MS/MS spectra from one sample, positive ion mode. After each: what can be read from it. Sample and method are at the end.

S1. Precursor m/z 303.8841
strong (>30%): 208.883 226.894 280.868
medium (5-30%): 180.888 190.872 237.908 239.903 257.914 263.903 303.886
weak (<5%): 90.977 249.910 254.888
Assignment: Reads as inorganic or metal-containing ion. (p = 0.80). RT = 5.8 min

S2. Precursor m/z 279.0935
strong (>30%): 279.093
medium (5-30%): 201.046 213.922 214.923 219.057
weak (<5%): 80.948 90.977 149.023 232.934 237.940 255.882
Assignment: Composition C18H16OP+; not identified further. A better scan would help confirm this. RT = 5.8 min

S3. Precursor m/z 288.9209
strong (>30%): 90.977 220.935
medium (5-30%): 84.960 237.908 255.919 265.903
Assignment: Reads as inorganic or metal-containing ion. (p = 0.80). RT = 5.9 min

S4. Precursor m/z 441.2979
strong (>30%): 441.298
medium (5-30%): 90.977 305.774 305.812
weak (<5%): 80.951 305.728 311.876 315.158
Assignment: Ion formula probably C26H42NaO4+. A better scan would help confirm this. RT = 5.9 min

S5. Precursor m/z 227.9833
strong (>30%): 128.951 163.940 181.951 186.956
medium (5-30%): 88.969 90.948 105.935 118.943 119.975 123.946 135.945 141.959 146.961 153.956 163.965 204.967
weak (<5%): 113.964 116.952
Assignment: Reads as inorganic or metal-containing ion. (p = 0.80). RT = 5.9 min

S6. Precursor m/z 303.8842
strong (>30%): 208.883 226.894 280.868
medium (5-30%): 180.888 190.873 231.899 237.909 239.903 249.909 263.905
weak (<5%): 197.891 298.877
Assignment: Reads as inorganic or metal-containing ion. (p = 0.80). RT = 5.9 min

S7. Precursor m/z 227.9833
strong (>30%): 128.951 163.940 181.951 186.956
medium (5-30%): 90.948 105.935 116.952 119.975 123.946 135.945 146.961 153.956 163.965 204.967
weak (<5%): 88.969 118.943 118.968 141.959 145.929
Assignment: Reads as inorganic or metal-containing ion. (p = 0.80). RT = 6.0 min

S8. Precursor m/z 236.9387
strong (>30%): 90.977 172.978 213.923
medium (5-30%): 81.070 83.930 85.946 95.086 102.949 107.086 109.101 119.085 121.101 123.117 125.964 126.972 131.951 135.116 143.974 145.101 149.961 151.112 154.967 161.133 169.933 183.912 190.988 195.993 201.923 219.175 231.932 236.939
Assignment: Reads as inorganic or metal-containing ion. (p = 0.80). RT = 6.0 min

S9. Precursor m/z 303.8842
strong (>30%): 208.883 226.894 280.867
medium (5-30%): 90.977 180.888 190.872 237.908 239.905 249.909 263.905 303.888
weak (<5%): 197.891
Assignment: Reads as inorganic or metal-containing ion. (p = 0.80). RT = 6.0 min

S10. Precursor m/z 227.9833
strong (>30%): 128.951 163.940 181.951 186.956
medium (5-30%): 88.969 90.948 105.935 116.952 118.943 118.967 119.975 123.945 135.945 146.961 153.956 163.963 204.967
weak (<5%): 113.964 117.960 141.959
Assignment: Reads as inorganic or metal-containing ion. (p = 0.80). RT = 6.1 min

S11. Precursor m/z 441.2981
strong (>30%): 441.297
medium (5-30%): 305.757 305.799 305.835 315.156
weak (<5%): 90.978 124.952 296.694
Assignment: Ion formula probably C26H42NaO4+. A better scan would help confirm this. RT = 6.1 min

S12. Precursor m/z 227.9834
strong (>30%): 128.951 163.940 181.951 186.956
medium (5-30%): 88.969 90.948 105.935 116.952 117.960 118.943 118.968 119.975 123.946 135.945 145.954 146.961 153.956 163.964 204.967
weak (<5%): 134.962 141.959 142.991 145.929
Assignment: Reads as inorganic or metal-containing ion. (p = 0.80). RT = 6.2 min

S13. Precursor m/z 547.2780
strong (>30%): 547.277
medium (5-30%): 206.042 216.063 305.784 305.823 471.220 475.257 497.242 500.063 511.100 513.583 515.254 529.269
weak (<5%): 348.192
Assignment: Ion formula probably C30H40N2NaO6+. (p = 0.61). RT = 6.2 min.
Annotated peaks: m/z 206.042 C8H9NNaO4+; m/z 216.063 C10H11NNaO3+; m/z 348.192 C18H29NaO5+•; m/z 475.257 C27H36N2NaO4+; m/z 515.254 C29H36N2NaO5+; m/z 529.269 C30H38N2NaO5+; m/z 547.277 precursor

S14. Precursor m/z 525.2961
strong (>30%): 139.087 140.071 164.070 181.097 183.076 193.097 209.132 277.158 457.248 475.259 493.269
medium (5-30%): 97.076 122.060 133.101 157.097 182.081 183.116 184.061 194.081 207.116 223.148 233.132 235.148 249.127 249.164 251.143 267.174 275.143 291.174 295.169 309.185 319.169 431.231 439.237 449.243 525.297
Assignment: Likely formula C30H40N2O6 ([M+H]+, ion C30H41N2O6+). (p = 0.85). RT = 6.3 min.
Chance of each structure for C30H40N2O6 [M+H]+: Ikarugamycin epoxide, COC(C)C1C(C)CC2C3CC4C=CC(=O)C5=C(O)C(CCCNC(=O)C=CCC4C2C2OC2C31)NC5=O, p=0.11; COC(C)C1C(C)CC2C3CC4C=CC(=O)C56CC(CCNC(=O)C=CCC4C3C3OC3C21)C(NC5=O)O6, p=0.08; COC(C)C1C(C)CC2C3CC4C=CC(=O)C5=C(O)C(CCCNC(=O)C=CCC4C3C3OC3C21)NC5=O (in silico), p=0.05; something else, p=0.76
Annotated peaks: m/z 97.076 C5H9N2+; m/z 122.060 C7H8NO+; m/z 133.101 C10H13+; m/z 139.087 C7H11N2O+; m/z 140.071 C7H10NO2+; m/z 157.097 C7H13N2O2+; m/z 164.070 C9H10NO2+; m/z 181.097 C9H13N2O2+; m/z 182.081 C9H12NO3+; m/z 183.076 C8H11N2O3+; m/z 183.116 C14H15+; m/z 184.061 C8H10NO4+; m/z 193.097 C10H13N2O2+; m/z 194.081 C10H12NO3+; m/z 207.116 C16H15+; m/z 209.132 C16H17+; m/z 223.148 C17H19+; m/z 233.132 C18H17+; m/z 235.148 C18H19+; m/z 249.127 C18H17O+; m/z 249.164 C19H21+; m/z 251.143 C18H19O+; m/z 267.174 C19H23O+; m/z 275.143 C20H19O+; m/z 277.158 C20H21O+; m/z 291.174 C21H23O+; m/z 295.169 C20H23O2+; m/z 309.185 C21H25O2+; m/z 319.169 C22H23O2+; m/z 431.231 C24H33NO6+•; m/z 439.237 C29H31N2O2+; m/z 449.243 C27H33N2O4+; m/z 457.248 C29H33N2O3+; m/z 475.259 C29H35N2O4+; m/z 493.269 C29H37N2O5+; m/z 525.297 precursor

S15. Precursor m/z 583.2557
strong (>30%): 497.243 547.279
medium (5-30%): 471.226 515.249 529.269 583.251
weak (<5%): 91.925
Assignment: Likely formula C30H41ClN2O6 ([M+Na]+, ion C30H41ClN2NaO6+). Class: Prenol lipids. (p = 0.90). RT = 6.3 min.
Chance of each structure for C30H41ClN2O6 [M+Na]+: COC(C)C1C(C)CC2C3CC4C=CC(O)=C5C(=O)NC(CCCNC(=O)C=CCC4C3C(O)C(Cl)C21)C5=O (in silico), p=0.14; something else, p=0.86
Annotated peaks: m/z 547.279 C30H40N2NaO6+; m/z 583.251 precursor

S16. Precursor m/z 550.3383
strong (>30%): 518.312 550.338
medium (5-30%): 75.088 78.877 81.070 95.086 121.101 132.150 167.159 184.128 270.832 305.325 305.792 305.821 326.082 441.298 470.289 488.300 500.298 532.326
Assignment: Ion formula probably C30H48NO8+. (p = 0.65). RT = 6.3 min.
Annotated peaks: m/z 81.070 C6H9+; m/z 95.086 C7H11+; m/z 121.101 C9H13+; m/z 488.300 C28H42NO6+; m/z 518.312 C29H44NO7+; m/z 532.326 C30H46NO7+; m/z 550.338 precursor

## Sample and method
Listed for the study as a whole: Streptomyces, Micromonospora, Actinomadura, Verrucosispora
MS platform: Q Exactive
Material: bacterial culture crude extract
Time: 7 days
Strain: PTE-065
Medium: medium A1
Method: Q Exactive, C18, positive mode
Extract: ethyl acetate
Data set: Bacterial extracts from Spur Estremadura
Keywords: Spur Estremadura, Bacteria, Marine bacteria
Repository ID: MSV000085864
